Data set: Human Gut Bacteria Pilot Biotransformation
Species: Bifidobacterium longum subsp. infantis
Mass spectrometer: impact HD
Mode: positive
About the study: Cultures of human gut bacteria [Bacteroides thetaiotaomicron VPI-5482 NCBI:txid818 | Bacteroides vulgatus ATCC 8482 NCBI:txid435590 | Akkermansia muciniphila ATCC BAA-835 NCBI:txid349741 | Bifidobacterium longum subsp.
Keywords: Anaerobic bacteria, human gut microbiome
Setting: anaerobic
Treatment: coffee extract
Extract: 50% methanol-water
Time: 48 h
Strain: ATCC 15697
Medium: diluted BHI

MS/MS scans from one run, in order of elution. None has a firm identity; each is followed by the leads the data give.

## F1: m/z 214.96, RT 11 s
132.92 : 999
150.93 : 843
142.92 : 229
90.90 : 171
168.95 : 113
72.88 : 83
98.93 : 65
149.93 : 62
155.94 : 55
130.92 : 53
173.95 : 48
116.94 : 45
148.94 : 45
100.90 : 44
Reads as inorganic or metal-containing ion. A better scan would help confirm this.

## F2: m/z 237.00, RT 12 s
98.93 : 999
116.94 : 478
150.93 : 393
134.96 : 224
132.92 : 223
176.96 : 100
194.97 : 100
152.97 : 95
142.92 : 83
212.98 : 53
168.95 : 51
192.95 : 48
Reads as inorganic or metal-containing ion. A better scan would help confirm this.

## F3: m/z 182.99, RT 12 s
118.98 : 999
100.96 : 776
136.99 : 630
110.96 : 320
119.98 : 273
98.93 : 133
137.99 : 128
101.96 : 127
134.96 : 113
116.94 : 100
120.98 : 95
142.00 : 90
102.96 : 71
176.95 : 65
Reads as inorganic or metal-containing ion. A better scan would help confirm this.

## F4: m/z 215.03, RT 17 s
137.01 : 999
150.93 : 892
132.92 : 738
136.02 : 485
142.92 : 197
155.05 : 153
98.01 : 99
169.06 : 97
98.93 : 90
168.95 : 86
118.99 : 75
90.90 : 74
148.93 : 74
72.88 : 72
Reads as inorganic or metal-containing ion. A better scan would help confirm this.

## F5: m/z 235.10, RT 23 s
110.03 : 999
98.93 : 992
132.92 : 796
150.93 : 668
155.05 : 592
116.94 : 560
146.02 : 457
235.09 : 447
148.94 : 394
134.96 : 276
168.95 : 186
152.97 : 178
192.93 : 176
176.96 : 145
Ion formula probably C13H15O4+. The call may need more than this one scan.

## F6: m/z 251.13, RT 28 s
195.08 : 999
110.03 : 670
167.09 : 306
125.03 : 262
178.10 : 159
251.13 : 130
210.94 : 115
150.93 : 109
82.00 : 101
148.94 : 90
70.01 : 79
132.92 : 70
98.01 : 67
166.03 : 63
Ion formula probably C12H20NaO4+. The call may need more than this one scan.

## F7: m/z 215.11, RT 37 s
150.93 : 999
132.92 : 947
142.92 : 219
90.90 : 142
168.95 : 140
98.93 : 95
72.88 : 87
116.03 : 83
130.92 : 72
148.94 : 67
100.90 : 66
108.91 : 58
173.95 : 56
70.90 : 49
Reads as inorganic or metal-containing ion. A better scan would help confirm this.

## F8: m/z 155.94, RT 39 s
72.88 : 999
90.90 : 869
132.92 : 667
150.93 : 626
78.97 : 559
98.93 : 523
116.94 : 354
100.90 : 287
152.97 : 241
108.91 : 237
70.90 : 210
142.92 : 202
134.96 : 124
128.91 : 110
Reads as inorganic or metal-containing ion. A better scan would help confirm this.

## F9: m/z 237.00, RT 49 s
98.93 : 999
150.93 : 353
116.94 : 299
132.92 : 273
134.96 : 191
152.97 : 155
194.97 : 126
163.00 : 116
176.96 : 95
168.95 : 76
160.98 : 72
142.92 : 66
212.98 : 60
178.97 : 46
Reads as inorganic or metal-containing ion. A better scan would help confirm this.

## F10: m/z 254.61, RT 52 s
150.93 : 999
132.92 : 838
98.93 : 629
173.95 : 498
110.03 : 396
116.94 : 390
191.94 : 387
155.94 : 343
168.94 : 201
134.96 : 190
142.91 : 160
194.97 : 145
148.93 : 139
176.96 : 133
Reads as inorganic or metal-containing ion. A better scan would help confirm this.

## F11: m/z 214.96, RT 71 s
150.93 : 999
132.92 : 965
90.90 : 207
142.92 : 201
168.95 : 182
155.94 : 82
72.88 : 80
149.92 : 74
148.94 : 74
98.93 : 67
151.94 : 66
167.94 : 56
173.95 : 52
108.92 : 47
Reads as inorganic or metal-containing ion. A better scan would help confirm this.

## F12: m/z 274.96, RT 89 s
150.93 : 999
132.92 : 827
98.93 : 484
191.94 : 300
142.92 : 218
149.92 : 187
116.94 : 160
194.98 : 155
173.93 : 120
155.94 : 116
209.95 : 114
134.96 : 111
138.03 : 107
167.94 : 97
Reads as inorganic or metal-containing ion. A better scan would help confirm this.

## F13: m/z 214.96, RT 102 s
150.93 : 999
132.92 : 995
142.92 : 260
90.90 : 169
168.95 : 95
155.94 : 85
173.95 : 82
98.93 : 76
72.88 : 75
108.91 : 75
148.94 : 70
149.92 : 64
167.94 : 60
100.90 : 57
Reads as inorganic or metal-containing ion. A better scan would help confirm this.

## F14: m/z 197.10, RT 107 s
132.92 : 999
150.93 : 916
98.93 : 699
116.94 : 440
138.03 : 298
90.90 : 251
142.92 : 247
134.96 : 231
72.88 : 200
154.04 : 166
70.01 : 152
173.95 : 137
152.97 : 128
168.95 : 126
Ion formula probably C6H14N4NaO2+. The call may need more than this one scan.

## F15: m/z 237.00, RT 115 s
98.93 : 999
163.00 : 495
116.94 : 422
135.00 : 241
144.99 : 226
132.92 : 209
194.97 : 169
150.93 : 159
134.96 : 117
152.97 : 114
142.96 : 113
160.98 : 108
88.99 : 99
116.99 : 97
Reads as inorganic or metal-containing ion. A better scan would help confirm this.

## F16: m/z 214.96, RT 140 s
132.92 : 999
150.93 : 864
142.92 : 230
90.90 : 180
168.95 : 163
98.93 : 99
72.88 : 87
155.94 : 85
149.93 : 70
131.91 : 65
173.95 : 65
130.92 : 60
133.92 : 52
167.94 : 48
Reads as inorganic or metal-containing ion. A better scan would help confirm this.

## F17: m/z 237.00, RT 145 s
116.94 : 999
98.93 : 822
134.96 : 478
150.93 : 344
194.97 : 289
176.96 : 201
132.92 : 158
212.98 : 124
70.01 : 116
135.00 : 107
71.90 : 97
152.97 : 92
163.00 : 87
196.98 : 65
Reads as inorganic or metal-containing ion. A better scan would help confirm this.

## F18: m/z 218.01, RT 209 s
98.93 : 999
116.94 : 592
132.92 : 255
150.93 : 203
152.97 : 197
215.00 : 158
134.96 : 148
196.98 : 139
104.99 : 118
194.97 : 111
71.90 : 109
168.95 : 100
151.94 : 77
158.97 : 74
Reads as inorganic or metal-containing ion. A better scan would help confirm this.

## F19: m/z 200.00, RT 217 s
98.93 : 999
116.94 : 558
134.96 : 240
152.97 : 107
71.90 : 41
Reads as inorganic or metal-containing ion. A better scan would help confirm this.

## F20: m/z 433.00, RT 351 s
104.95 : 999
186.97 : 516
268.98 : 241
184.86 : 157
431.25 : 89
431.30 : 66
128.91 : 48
Reads as inorganic or metal-containing ion. A better scan would help confirm this.

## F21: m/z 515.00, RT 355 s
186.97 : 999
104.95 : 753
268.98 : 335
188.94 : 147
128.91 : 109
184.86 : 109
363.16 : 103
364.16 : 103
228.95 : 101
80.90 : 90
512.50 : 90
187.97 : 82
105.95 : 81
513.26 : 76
Reads as inorganic or metal-containing ion. A better scan would help confirm this.

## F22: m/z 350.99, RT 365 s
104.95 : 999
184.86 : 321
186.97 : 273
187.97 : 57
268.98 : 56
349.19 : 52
Reads as inorganic or metal-containing ion. A better scan would help confirm this.

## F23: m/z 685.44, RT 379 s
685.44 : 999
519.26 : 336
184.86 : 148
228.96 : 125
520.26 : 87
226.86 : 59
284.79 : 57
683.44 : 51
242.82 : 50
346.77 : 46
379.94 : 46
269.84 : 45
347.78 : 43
Composition C42H63NaO4P+; not identified further. This ion alone may not settle the call.

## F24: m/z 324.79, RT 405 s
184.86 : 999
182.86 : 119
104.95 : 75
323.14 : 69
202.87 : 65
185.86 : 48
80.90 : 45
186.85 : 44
Reads as inorganic or metal-containing ion. A better scan would help confirm this.

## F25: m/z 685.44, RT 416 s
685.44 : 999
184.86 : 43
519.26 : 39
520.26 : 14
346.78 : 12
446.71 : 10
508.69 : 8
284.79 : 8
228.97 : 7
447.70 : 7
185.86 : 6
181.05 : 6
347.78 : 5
Composition C42H63NaO4P+; not identified further. This ion alone may not settle the call.

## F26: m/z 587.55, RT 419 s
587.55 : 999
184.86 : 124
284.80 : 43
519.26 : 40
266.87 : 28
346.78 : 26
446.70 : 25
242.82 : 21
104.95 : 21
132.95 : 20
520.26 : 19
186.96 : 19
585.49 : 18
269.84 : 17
Reads as inorganic or metal-containing ion. A better scan would help confirm this.

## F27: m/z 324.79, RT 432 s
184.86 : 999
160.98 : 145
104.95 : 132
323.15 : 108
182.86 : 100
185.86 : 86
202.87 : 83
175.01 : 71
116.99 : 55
Reads as inorganic or metal-containing ion. A better scan would help confirm this.

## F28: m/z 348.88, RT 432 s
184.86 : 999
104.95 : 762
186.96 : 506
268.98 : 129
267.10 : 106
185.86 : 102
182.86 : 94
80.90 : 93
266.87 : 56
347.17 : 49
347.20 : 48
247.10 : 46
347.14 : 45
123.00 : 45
Reads as inorganic or metal-containing ion. A better scan would help confirm this.

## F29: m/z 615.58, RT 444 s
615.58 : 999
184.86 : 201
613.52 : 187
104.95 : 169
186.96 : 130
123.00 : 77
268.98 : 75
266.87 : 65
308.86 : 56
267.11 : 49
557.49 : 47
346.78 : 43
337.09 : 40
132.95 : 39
Reads as inorganic or metal-containing ion. A better scan would help confirm this.
